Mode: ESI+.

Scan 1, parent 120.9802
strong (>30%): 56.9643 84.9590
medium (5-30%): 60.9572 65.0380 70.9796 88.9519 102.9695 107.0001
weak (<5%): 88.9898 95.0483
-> Probably not a sample metabolite as such: calcium adduct ion, CaCH5O4+. Estimated probability 0.56. Elutes at 4.1 min.

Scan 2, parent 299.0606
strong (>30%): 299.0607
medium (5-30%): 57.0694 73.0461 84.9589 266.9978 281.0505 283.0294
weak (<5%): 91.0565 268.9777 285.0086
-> Low-mass fragments fit 57.0694 C4H9+. Elutes at 4.1 min.

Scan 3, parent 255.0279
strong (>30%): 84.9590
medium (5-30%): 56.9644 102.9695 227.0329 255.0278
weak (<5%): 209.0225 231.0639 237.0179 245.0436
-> Probably not a sample metabolite as such: calcium adduct ion, CaC8H11N2O5+. Estimated probability 0.51. Elutes at 4.1 min.

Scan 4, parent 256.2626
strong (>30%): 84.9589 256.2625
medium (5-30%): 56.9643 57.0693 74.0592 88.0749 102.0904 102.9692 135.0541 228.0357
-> The ion is C16H34NO+. Elutes at 4.1 min.

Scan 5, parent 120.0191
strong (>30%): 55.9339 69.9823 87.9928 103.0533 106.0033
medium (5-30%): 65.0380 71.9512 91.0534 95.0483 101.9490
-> Neutral losses: CH4O to 87.9928. Low-mass fragments fit 65.0380 C5H5+. Elutes at 4.1 min.

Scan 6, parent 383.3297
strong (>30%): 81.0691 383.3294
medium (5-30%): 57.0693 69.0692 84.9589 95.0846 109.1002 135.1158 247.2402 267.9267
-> Tentatively 3,5-cholestadien-7-one, CC(C)CCCC(C)C1CCC2C3C(=O)C=C4C=CCCC4(C)C3CCC12C or a related isomer (C27H42O, [M+H]+). Estimated probability 0.51. Elutes at 4.2 min.
Ranked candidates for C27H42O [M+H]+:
- 3,5-cholestadien-7-one, CC(C)CCCC(C)C1CCC2C3C(=O)C=C4C=CCCC4(C)C3CCC12C 0.41
- CC(C)CCCC(C)C1CCC2C3=CC=C4CC(=O)CCC4(C)C3CCC21C 0.20
- CC(C)CCCC(C)C1CCC2C3=CC(=O)C4CC=CCC4(C)C3CCC21C 0.06
- something else 0.33
Annotated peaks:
- 57.0693 C4H9+
- 69.0692 C5H9+
- 81.0691 C6H9+
- 95.0846 C7H11+
- 109.1002 C8H13+
- 135.1158 C10H15+
- 247.2402 C18H31+ loss of C9H12O
- 383.3294 C27H43O+ (precursor)

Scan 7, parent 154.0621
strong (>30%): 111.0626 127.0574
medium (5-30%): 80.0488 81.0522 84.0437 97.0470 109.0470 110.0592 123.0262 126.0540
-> Low-mass fragments fit 126.0540 C6H8NO2+, 110.0592 C6H8NO+, 84.0437 C4H6NO+, 80.0488 C5H6N+. Elutes at 4.2 min.

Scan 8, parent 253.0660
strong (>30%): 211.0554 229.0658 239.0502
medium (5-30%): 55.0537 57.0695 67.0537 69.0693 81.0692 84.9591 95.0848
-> Neutral losses: C2H2O to 211.0554. Low-mass fragments fit 95.0848 C7H11+, 81.0692 C6H9+, 69.0693 C5H9+, 67.0537 C5H7+, 57.0695 C4H9+, 55.0537 C4H7+. Tentative formulas, best first: C8H17N2O3S2+, score 0.28. Elutes at 4.2 min.

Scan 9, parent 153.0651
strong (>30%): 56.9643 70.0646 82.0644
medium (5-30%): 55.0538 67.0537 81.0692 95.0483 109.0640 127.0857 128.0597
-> Ion formula probably C7H9N2O2+. Estimated probability 0.53. Elutes at 4.2 min.
Annotated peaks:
- 55.0538 C4H7+ loss of C3H2N2O2
- 67.0537 C5H7+ loss of C2H2N2O2
- 70.0646 C4H8N+ loss of C3HNO2
- 81.0692 C6H9+ loss of CN2O2
- 82.0644 C5H8N+ loss of C2HNO2
- 95.0483 C6H7O+ loss of CH2N2O

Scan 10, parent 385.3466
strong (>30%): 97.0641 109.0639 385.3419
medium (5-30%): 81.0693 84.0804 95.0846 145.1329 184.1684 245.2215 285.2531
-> Low-mass fragments fit 145.1329 C7H17N2O+, 109.0639 C7H9O+, 97.0641 C6H9O+, 95.0846 C7H11+, 84.0804 C5H10N+, 81.0693 C6H9+. Often a marker: 84.0804 (lysine or pipecolate immonium); isomers are possible. Elutes at 4.2 min.

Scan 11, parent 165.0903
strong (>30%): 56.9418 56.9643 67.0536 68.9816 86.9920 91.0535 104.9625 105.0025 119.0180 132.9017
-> Ion formula probably C10H13O2+. Some main peaks are unassigned, so the spectrum may be mixed. Elutes at 4.2 min.

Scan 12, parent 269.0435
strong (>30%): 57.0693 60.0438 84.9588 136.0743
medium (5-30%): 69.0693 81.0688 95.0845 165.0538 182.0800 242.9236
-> Low-mass fragments fit 136.0743 C8H10NO+, 69.0693 C5H9+, 60.0438 C2H6NO+, 57.0693 C4H9+. Often a marker: 136.0743 (tyrosine immonium); isomers are possible. Elutes at 4.2 min.

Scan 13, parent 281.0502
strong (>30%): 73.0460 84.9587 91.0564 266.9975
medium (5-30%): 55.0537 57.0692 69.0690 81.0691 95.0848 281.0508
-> Likely siloxane background ion. Estimated probability 0.95. Elutes at 4.2 min.

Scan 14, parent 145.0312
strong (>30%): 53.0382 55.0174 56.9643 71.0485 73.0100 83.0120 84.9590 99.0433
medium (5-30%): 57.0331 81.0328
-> The ion is C6H9O2S+. Another ion of the same compound would help confirm this. Estimated probability 0.92. Elutes at 4.2 min.
Annotated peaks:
- 53.0382 C4H5+ loss of C2H4O2S
- 55.0174 C3H3O+ loss of C3H6OS
- 57.0331 C3H5O+ loss of C3H4OS
- 71.0485 C4H7O+ loss of C2H2OS
- 73.0100 C3H5S+ loss of C3H4O2
- 81.0328 C5H5O+ loss of CH4OS
- 83.0120 C4H3O2+ loss of C2H6S
- 99.0433 C5H7O2+ loss of CH2S

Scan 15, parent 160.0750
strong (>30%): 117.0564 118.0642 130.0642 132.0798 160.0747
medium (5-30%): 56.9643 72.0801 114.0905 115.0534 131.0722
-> [M+H]+ of C10H9NO; probably Indole-3-acetaldehyde, O=CCc1c[nH]c2ccccc12 or a near isomer. Estimated probability 0.74. Elutes at 4.2 min.
Ranked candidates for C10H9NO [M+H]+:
- Indole-3-acetaldehyde, O=CCc1c[nH]c2ccccc12 0.39
- something else 0.61
Annotated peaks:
- 115.0534 C9H7+ loss of CH3NO
- 117.0564 C8H7N+•
- 118.0642 C8H8N+ loss of C2H2O
- 130.0642 C9H8N+ loss of CH2O
- 131.0722 C9H9N+•
- 132.0798 C9H10N+ loss of CO
- 160.0747 C10H10NO+ (precursor)

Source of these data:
Organism: Homo sapiens
Instrument: Orbitrap Fusion Lumos
Sample: method: C18 HSS T3, positive mode; extract: cold ethanol protein precipitation; material: plasma (NIST RM 8231 suite); group: suite 1 material B
Study: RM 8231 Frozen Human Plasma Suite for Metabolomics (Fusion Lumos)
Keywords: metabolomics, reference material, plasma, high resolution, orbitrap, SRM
